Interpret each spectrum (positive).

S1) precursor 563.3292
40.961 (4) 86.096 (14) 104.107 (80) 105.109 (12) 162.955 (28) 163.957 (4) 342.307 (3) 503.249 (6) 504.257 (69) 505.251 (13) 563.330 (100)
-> Ion formula probably C26H54KNO7P+. What was isolated is the M+1 isotope of that ion. Confidence 0.62. RT = 10.9 min

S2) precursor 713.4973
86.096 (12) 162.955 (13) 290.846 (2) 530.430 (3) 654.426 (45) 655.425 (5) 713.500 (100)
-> Mass differences fit C3H9N to 654.426. Small ions: 86.096 C5H12N+. RT = 10.9 min

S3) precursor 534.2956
86.096 (20)(C5H12N+) 104.107 (100)(C5H14NO+) 162.956 (21)(C2H5KO4P+) 475.222 (85)(C21H41KO7P+ (C3H9N lost)) 476.226 (9) 534.295 (75)(C24H50KNO7P+ precursor)
-> Likely the lipid LPC 16:0 (C24H50NO7P, [M+K]+). Confidence 0.81. RT = 10.9 min

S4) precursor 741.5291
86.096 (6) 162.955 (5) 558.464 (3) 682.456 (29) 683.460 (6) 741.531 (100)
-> Mass differences fit C3H9N to 682.456. Small ions: 86.096 C5H12N+. RT = 11.0 min

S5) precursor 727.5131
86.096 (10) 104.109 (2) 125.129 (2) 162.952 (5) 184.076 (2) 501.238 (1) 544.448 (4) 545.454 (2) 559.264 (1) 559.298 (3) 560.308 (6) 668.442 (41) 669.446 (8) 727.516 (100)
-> Mass differences fit C3H9N to 668.442. Small ions: 86.096 C5H12N+. RT = 11.0 min

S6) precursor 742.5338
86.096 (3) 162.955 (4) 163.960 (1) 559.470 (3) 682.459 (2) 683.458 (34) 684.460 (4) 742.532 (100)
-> Ion formula probably C39H78NNaO8P+. RT = 11.1 min

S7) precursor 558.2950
86.097 (23)(C5H12N+) 104.107 (78)(C5H14NO+) 162.956 (22)(C2H5KO4P+) 499.221 (79)(C23H41KO7P+ (C3H9N lost)) 500.225 (12) 558.294 (100)(C26H50KNO7P+ precursor)
-> Tentatively the lipid LPC 18:2 (C26H50NO7P, [M+K]+). Confidence 0.56. RT = 11.1 min

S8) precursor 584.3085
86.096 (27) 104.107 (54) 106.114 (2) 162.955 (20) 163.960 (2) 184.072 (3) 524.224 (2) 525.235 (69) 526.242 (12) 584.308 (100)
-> Mass differences fit C3H9N to 525.235. Small ions: 104.107 C5H14NO+, 86.096 C5H12N+. RT = 11.1 min

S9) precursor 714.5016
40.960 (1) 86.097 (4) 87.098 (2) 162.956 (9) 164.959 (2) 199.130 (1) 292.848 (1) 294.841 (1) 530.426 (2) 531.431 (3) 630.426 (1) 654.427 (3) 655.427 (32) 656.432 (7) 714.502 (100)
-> Ion formula probably C37H74NNaO8P+. RT = 11.1 min

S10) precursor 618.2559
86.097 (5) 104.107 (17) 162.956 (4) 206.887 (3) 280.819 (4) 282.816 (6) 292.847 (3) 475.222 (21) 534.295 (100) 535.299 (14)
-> Small ions: 104.107 C5H14NO+, 86.097 C5H12N+. RT = 11.2 min

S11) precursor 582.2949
86.097 (9)(C5H12N+) 104.107 (100)(C5H14NO+) 105.111 (5) 523.222 (58)(C25H41KO7P+ (C3H9N lost)) 524.226 (10) 582.297 (57)(C28H50KNO7P+ precursor)
-> Tentatively the lipid LPC 20:4 (C28H50NO7P, [M+K]+). Confidence 0.66. RT = 11.2 min

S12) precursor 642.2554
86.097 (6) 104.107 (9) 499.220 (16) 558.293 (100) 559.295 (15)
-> Small ions: 104.107 C5H14NO+, 86.097 C5H12N+. RT = 11.4 min

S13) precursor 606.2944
86.096 (8)(C5H12N+) 104.107 (100)(C5H14NO+) 112.896 (5) 206.880 (3) 270.786 (10) 280.820 (13) 354.750 (10) 547.223 (53)(C27H41KO7P+ (C3H9N lost)) 548.223 (5) 606.296 (43)(C30H50KNO7P+ precursor)
-> Tentatively the lipid LPC 22:6 (C30H50NO7P, [M+K]+). This ion alone may not settle the call. Confidence 0.68. RT = 11.4 min

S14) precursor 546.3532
60.081 (5)(C3H10N+) 86.096 (4) 104.106 (100)(C5H14NO+) 105.111 (10) 184.073 (82) 185.070 (4) 206.885 (7) 487.211 (4) 487.258 (4) 528.347 (24) 546.354 (97)(C26H54NNaO7P+ precursor)
-> Likely the lipid LPC 18:0 (C26H54NO7P, [M+Na]+). This ion alone may not settle the call. Confidence 0.83. RT = 11.5 min

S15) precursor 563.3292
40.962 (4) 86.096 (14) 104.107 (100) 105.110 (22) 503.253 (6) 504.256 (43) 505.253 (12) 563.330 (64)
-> Mass differences fit C3H9N to 504.256. Small ions: 104.107 C5H14NO+, 86.096 C5H12N+. Ranked ion formulas (unconfirmed): C28H48N2NaO8+ (69% of fragment height). RT = 11.6 min

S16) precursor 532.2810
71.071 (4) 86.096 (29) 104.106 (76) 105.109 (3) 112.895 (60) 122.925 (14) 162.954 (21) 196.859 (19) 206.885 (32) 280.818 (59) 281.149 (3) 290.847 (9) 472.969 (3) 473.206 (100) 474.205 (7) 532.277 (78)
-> Small ions: 104.106 C5H14NO+, 86.096 C5H12N+. RT = 11.6 min

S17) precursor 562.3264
86.096 (10)(C5H12N+) 104.107 (100)(C5H14NO+) 105.111 (3) 503.253 (46)(C23H45KO7P+ (C3H9N lost)) 504.255 (5) 562.327 (56)(C26H54KNO7P+ precursor)
-> Tentatively the lipid LPC 18:0 (C26H54NO7P, [M+K]+). Confidence 0.68. RT = 11.7 min

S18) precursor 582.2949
86.096 (10)(C5H12N+) 104.107 (100)(C5H14NO+) 105.111 (3) 523.222 (59)(C25H41KO7P+ (C3H9N lost)) 524.228 (7) 582.295 (65)(C28H50KNO7P+ precursor)
-> Tentatively the lipid LPC 20:4 (C28H50NO7P, [M+K]+). This ion alone may not settle the call. Confidence 0.58. RT = 11.8 min

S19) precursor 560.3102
86.096 (11)(C5H12N+) 104.107 (100)(C5H14NO+) 105.111 (4) 501.238 (41)(C23H43KO7P+ (C3H9N lost)) 502.240 (6) 560.310 (53)(C26H52KNO7P+ precursor)
-> Likely the lipid LPC 18:1 (C26H52NO7P, [M+K]+). Confidence 0.89. RT = 11.9 min

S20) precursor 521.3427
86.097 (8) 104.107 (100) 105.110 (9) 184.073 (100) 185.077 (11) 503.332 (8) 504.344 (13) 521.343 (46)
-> Likely the lipid LPC 18:2 (C26H50NO7P, [M+H]+). What was isolated is the M+1 isotope of that ion. Confidence 0.71. RT = 12.0 min

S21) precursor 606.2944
86.096 (11)(C5H12N+) 104.107 (100)(C5H14NO+) 105.111 (4) 547.223 (47)(C27H41KO7P+ (C3H9N lost)) 548.228 (5) 606.296 (52)(C30H50KNO7P+ precursor)
-> Tentatively the lipid LPC 22:6 (C30H50NO7P, [M+K]+). This ion alone may not settle the call. Confidence 0.61. RT = 12.0 min

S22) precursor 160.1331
43.018 (7)(C2H3O+) 45.057 (6) 55.055 (100)(C4H7+) 59.051 (5) 60.081 (36)(C3H10N+) 73.064 (6)(C4H9O+ (C4H9NO lost)) 83.049 (31)(C5H7O+ (C3H11NO lost)) 86.032 (6) 101.058 (38) 142.084 (4) 160.134 (11)(C8H18NO2+ precursor)
-> Tentatively 5-Aminovaleric acid betaine, C[N+](C)(C)CCCCC(=O)[O-] (C8H18NO2, [M]+). Confidence 0.69. RT = 12.0 min.
Candidates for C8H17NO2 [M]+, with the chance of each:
  5-Aminovaleric acid betaine, C[N+](C)(C)CCCCC(=O)[O-] 69%
  4-aminovaleric acid betaine, CC(CCC(=O)[O-])[N+](C)(C)C 5%
  other 26%

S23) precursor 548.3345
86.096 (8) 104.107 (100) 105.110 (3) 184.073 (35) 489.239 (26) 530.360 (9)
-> Small ions: 104.107 C5H14NO+, 86.096 C5H12N+. RT = 12.1 min

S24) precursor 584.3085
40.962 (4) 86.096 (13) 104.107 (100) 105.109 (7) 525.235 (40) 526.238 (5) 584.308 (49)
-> Mass differences fit C3H9N to 525.235. Small ions: 104.107 C5H14NO+, 86.096 C5H12N+. Ranked ion formulas (unconfirmed): C26H50NO11S+ (72% of fragment height). RT = 12.1 min

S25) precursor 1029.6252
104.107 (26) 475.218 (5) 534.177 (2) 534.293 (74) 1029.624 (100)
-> Ion formula probably C48H100KN2O14P2+. This ion alone may not settle the call. RT = 12.1 min

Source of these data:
Species: Homo sapiens
Acquired on: 6545 Q-TOF LC/MS
Sample: dose: 10 uL injection
Study: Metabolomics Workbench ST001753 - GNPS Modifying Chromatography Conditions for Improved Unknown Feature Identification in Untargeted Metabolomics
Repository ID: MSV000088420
